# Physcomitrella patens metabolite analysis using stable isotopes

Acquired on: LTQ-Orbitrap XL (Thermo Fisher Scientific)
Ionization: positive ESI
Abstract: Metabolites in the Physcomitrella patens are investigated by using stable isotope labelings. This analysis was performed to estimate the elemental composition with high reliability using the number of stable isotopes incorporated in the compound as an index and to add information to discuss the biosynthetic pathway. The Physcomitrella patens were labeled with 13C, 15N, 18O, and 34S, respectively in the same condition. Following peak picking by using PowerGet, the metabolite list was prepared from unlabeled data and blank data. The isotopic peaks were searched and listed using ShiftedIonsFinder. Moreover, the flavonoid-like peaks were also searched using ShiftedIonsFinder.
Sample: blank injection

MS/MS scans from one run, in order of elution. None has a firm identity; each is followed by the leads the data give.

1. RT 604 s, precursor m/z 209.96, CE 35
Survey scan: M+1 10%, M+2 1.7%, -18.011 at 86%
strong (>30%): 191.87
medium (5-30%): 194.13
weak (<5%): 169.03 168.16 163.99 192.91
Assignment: Likely inorganic or metal-containing ion. A better scan would help confirm this.

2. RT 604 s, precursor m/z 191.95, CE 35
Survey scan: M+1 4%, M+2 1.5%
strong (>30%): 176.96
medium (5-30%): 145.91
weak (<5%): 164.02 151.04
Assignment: Likely inorganic or metal-containing ion.

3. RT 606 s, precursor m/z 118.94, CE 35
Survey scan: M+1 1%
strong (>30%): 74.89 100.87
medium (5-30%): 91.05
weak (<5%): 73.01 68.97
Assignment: Likely inorganic or metal-containing ion.

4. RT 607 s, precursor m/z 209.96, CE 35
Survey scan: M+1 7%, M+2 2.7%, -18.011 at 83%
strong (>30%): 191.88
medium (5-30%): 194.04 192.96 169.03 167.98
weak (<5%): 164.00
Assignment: Likely inorganic or metal-containing ion. A better scan would help confirm this.

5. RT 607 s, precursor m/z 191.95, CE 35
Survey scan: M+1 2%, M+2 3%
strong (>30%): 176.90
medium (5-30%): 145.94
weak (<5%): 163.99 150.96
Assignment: Likely inorganic or metal-containing ion.

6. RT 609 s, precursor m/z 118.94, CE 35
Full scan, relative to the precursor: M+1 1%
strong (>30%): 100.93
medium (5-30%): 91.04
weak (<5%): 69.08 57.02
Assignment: Likely inorganic or metal-containing ion. A better scan would help confirm this.

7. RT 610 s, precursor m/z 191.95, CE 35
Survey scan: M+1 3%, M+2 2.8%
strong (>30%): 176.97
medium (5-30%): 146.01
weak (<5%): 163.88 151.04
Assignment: Likely inorganic or metal-containing ion.

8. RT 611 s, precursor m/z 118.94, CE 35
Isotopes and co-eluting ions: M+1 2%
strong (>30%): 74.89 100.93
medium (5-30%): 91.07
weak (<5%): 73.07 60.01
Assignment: Likely inorganic or metal-containing ion.

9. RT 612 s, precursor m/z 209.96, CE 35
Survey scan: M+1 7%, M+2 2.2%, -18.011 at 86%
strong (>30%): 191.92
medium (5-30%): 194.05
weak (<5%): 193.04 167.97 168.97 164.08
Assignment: Likely inorganic or metal-containing ion. A better scan would help confirm this.

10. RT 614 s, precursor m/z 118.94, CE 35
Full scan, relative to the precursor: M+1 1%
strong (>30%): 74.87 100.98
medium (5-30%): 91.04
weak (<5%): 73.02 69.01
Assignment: Likely inorganic or metal-containing ion.

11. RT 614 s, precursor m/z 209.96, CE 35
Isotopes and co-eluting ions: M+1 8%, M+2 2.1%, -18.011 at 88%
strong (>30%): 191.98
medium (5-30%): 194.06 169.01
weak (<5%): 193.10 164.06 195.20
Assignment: Likely inorganic or metal-containing ion.

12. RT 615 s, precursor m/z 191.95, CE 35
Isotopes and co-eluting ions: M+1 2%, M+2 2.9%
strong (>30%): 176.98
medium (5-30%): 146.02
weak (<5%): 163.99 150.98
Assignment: Likely inorganic or metal-containing ion.

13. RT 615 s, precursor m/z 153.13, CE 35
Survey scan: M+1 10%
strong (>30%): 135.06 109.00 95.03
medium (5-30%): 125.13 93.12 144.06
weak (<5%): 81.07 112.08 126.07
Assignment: Best ion formula, uncertain: C10H17O+.

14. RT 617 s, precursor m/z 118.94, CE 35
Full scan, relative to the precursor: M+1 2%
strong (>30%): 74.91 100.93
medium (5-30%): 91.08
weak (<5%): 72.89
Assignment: Likely inorganic or metal-containing ion.

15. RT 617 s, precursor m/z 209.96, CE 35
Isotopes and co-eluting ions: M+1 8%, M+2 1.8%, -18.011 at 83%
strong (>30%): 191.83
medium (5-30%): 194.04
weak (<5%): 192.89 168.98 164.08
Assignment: Likely inorganic or metal-containing ion. A better scan would help confirm this.

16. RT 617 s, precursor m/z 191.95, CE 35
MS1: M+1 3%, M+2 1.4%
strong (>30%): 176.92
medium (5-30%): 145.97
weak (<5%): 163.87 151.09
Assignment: Likely inorganic or metal-containing ion.

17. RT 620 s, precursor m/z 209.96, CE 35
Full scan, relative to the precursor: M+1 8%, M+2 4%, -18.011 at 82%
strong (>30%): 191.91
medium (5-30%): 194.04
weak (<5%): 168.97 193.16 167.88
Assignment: Likely inorganic or metal-containing ion.

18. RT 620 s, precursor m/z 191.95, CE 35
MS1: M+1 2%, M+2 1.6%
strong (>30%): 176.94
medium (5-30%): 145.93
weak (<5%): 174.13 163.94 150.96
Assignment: Likely inorganic or metal-containing ion.

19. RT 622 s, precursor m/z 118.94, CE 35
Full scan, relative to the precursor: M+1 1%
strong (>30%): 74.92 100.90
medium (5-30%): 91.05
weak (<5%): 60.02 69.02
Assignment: Likely inorganic or metal-containing ion.

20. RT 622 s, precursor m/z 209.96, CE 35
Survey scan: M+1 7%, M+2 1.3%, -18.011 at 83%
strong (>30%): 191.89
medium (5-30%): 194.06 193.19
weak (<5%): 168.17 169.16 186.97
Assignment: Likely inorganic or metal-containing ion. A better scan would help confirm this.

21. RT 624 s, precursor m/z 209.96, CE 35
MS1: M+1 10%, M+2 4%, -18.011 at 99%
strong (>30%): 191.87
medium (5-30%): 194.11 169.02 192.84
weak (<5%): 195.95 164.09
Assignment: Likely inorganic or metal-containing ion.

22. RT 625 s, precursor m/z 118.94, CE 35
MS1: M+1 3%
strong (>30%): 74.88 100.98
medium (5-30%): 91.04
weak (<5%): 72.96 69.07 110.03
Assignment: Likely inorganic or metal-containing ion.

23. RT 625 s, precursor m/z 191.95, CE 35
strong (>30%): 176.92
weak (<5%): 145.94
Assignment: Likely inorganic or metal-containing ion.

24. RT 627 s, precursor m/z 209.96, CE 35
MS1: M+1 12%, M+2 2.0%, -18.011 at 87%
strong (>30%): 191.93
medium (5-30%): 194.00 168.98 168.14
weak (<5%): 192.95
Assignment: Likely inorganic or metal-containing ion. A better scan would help confirm this.

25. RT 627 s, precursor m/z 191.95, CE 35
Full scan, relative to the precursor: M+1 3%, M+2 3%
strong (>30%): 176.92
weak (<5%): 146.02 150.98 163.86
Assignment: Likely inorganic or metal-containing ion.

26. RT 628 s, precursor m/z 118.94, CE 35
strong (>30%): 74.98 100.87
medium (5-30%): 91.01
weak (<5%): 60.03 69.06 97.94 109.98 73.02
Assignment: Likely inorganic or metal-containing ion.

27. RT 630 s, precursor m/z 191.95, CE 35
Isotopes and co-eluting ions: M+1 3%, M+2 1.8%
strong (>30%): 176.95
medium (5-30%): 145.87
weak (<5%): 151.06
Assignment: Likely inorganic or metal-containing ion.

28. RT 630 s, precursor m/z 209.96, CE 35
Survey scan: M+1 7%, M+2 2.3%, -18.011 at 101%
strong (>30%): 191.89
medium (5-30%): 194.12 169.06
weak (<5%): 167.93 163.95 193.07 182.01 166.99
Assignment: Likely inorganic or metal-containing ion.

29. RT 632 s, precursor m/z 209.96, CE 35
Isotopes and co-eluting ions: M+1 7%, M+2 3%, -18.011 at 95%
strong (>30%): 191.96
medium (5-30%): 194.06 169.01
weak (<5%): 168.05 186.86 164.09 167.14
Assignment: Likely inorganic or metal-containing ion. A better scan would help confirm this.

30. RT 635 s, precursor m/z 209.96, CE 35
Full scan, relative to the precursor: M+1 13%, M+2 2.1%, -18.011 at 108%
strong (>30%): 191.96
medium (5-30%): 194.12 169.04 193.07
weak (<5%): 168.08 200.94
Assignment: Likely inorganic or metal-containing ion. A better scan would help confirm this.
